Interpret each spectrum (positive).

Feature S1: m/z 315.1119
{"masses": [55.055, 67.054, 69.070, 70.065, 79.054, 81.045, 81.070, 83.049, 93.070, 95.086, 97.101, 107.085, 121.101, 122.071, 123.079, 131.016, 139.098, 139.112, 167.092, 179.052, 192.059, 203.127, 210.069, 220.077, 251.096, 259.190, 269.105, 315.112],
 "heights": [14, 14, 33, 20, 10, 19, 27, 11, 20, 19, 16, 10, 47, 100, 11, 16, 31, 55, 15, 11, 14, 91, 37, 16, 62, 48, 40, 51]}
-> Losses from the precursor: CH2O2 to 269.105, CH2O2 + H2O to 251.096. Tentative formulas, best first: C12H19N4O4S+ 0.63. If right, neutral C12H18N4O4S, [M+H]+. If C12H19N4O4S+: fragments: 269.105 C11H17N4O2S+, 251.096 C11H15N4OS+, 210.069 C9H12N3OS+, 192.059 C9H10N3S+, 179.052 C10H11OS+, 167.092 C7H11N4O+, 139.112 C9H15O+, 139.098 C6H11N4+, 131.016 C5H7O2S+, 122.071 C6H8N3+, 121.101 C9H13+, 107.085 C8H11+, 97.101 C7H13+, 95.086 C7H11+, 93.070 C7H9+, 83.049 C5H7O+, 81.070 C6H9+, 81.045 C4H5N2+, 79.054 C6H7+, 70.065 C4H8N+, 69.070 C5H9+, 67.054 C5H7+, 55.055 C4H7+. RT = 1.3 min

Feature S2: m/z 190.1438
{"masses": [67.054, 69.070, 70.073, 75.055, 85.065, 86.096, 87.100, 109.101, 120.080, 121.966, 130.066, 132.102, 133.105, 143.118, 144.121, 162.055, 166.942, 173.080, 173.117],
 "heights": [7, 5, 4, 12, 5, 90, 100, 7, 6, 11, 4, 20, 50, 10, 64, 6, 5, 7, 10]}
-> Tentative composition C9H20NO3+. Much of the strong signal is not assigned to this ion. RT = 2.1 min

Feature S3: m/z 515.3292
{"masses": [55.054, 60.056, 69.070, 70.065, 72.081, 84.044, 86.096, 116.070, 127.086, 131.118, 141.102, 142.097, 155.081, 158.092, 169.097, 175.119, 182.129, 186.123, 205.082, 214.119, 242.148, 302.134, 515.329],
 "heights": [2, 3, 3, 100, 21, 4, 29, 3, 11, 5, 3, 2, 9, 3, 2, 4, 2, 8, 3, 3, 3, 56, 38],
 "ion": ["", "", "", "C4H8N+", "C4H10N+", "C4H6NO+", "C5H12N+", "", "C6H11N2O+", "C6H15N2O+", "", "", "C7H11N2O2+", "", "", "C6H15N4O2+", "", "C8H16N3O2+", "", "", "", "C12H20N3O6+", "C22H43N8O6+ precursor"]}
-> Tentative composition C22H43N8O6+. RT = 3.0 min

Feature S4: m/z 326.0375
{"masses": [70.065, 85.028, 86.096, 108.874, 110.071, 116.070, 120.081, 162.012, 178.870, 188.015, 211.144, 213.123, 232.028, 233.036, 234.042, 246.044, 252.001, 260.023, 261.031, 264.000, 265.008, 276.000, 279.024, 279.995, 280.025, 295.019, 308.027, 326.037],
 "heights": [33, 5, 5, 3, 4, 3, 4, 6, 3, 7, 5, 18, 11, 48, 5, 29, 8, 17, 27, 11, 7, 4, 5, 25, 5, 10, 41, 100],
 "ion": ["C4H8N+", "C4H5O2+", "", "", "C5H8N3+", "", "C8H10N+", "C7H4N3S+", "", "", "", "", "C9H6N5OS+ loss of C2H6O2S", "C9H7N5OS+•", "", "C10H8N5OS+ loss of CH4O2S", "C8H6N5OS2+ loss of C3H6O2", "C10H6N5O2S+ loss of CH6OS", "C10H7N5O2S+•", "", "C9H7N5OS2+•", "C10H6N5OS2+ loss of CH6O2", "C10H9N5OS2+•", "C9H6N5O2S2+ loss of C2H6O", "", "C10H9N5O2S2+•", "C11H10N5O2S2+ loss of H2O", "C11H12N5O3S2+ precursor"]}
-> [M+H]+ of C11H11N5O3S2; best candidate, uncertain: Urothion, CSc1c(C(O)CO)sc2nc3nc(N)[nH]c(=O)c3nc12. RT = 3.0 min.
Ranked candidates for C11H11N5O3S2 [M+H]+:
0.68 Urothion, CSc1c(C(O)CO)sc2nc3nc(N)[nH]c(=O)c3nc12
0.32 none of these

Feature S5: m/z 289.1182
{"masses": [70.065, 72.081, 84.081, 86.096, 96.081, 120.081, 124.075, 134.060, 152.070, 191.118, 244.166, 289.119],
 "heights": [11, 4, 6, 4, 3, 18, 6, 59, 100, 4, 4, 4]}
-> Tentative formulas, best first: C15H17N2O4+ 0.69. If right, neutral C15H16N2O4, [M+H]+. If C15H17N2O4+: fragment formulas: 191.118 C11H15N2O+, 152.070 C8H10NO2+, 134.060 C8H8NO+, 124.075 C7H10NO+, 120.081 C8H10N+, 86.096 C5H12N+, 84.081 C5H10N+, 72.081 C4H10N+, 70.065 C4H8N+. RT = 3.0 min

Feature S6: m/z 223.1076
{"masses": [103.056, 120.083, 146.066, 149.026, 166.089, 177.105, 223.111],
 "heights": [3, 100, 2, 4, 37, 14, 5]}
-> Ion formula C11H15N2O3+; adduct and structure open. This scan alone may not settle the call. Much of the strong signal is not assigned to this ion. RT = 3.0 min

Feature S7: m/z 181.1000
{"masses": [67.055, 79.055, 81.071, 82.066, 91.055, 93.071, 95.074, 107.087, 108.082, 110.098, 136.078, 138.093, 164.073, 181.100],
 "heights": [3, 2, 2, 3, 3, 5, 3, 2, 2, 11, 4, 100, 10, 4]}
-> Losses from the precursor: NH3 to 164.073, HNCO to 138.093. RT = 3.0 min

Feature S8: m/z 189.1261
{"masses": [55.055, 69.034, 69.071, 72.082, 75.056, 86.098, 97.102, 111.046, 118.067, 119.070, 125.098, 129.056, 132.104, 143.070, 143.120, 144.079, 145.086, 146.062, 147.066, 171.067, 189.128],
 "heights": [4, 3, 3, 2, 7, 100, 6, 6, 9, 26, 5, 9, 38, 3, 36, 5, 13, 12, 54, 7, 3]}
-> Losses from the precursor: CH2O2 to 143.120. RT = 3.0 min

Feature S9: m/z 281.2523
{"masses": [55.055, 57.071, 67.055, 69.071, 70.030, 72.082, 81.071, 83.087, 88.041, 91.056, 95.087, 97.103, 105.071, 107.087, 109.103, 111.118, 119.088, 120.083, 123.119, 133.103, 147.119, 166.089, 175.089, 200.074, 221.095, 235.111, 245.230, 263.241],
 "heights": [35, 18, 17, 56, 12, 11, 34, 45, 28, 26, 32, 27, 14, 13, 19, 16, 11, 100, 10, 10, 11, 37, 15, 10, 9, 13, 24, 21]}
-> Losses from the precursor: H2O to 263.241, 2 H2O to 245.230. RT = 3.1 min

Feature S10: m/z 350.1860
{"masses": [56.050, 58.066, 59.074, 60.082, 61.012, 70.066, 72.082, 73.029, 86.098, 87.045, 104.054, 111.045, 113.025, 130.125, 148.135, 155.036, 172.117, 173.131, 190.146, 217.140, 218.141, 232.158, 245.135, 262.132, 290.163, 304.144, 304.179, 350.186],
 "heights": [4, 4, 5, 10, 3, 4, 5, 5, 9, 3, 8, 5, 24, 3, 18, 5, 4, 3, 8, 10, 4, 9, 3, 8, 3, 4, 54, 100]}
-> Ion C21H24N3O2+, likely [M+H]+ of C21H23N3O2; structure open. RT = 3.1 min

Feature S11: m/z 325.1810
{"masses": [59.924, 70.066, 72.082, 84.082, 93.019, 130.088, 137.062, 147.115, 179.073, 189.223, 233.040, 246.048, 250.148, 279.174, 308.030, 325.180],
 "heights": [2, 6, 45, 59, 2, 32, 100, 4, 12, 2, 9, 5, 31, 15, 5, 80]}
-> Losses from the precursor: CH2O2 to 279.174, C2H5NO2 to 250.148. RT = 3.2 min

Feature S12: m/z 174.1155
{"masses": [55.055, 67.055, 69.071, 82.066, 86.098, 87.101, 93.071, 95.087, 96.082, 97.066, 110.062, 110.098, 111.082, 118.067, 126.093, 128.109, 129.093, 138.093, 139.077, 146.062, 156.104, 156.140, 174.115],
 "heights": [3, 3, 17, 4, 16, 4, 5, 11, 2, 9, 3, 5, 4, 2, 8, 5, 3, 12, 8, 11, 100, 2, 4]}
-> Losses from the precursor: H2O to 156.104, 2 H2O to 138.093. RT = 3.5 min

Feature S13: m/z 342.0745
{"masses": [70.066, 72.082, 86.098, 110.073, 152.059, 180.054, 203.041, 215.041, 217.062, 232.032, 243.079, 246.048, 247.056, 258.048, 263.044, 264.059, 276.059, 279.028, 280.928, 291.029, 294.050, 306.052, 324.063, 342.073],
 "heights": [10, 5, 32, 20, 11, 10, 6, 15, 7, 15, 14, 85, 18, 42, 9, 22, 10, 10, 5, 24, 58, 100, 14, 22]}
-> Losses from the precursor: H2O to 324.063, 2 H2O to 306.052. RT = 3.6 min

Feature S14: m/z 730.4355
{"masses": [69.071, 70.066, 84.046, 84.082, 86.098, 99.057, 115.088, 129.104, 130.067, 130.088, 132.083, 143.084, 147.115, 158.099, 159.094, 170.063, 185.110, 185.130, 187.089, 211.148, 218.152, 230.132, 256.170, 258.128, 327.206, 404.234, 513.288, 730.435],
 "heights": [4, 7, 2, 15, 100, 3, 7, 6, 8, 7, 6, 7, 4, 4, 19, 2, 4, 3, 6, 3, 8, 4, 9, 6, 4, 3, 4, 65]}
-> Tentative composition C34H56N11O7+. RT = 3.7 min

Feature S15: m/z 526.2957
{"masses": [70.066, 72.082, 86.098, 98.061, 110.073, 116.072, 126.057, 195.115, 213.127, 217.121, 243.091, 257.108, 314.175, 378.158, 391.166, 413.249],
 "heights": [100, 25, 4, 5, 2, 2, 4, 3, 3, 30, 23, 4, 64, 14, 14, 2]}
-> Tentative composition C21H41N7NaO7+. This ion alone may not settle the call. RT = 3.7 min

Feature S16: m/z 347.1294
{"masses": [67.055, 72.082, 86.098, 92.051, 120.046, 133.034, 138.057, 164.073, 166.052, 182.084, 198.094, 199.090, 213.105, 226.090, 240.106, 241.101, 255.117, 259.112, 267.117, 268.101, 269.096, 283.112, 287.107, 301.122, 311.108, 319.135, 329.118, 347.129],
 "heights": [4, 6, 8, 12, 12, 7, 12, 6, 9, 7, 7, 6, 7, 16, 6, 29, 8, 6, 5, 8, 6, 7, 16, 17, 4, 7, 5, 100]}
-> Losses from the precursor: H2O to 329.118, CO to 319.135, 2 H2O to 311.108. RT = 3.8 min

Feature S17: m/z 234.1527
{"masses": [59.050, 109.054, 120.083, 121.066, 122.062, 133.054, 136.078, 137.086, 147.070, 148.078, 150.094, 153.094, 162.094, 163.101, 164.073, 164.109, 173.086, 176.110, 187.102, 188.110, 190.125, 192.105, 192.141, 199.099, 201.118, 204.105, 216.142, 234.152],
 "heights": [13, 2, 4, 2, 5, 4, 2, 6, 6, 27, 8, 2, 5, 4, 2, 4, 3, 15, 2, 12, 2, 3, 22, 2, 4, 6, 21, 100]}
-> Losses from the precursor: H2O to 216.142, C2H2O to 192.141, C3H6 to 192.105, C2H6O to 188.110. RT = 3.9 min

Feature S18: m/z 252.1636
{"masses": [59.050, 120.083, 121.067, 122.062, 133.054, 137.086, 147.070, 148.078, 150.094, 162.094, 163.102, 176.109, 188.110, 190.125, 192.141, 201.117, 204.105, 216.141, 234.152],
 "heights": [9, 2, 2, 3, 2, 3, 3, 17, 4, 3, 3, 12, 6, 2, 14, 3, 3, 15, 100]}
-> Losses from the precursor: H2O to 234.152, 2 H2O to 216.141. Tentative formulas, best first: C11H26NO3S+ 0.17. RT = 3.9 min

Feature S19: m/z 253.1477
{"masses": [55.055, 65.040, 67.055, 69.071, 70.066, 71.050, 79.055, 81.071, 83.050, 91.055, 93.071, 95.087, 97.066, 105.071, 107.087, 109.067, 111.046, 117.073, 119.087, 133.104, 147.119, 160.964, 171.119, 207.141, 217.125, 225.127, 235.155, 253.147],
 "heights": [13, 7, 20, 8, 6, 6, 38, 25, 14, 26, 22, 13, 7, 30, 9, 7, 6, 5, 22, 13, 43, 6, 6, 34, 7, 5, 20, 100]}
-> Losses from the precursor: 2 H2O to 217.125, CH2O2 to 207.141. RT = 4.0 min

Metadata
Organism or sample type: Mus musculus
Mass spectrometer: Q Exactive
Data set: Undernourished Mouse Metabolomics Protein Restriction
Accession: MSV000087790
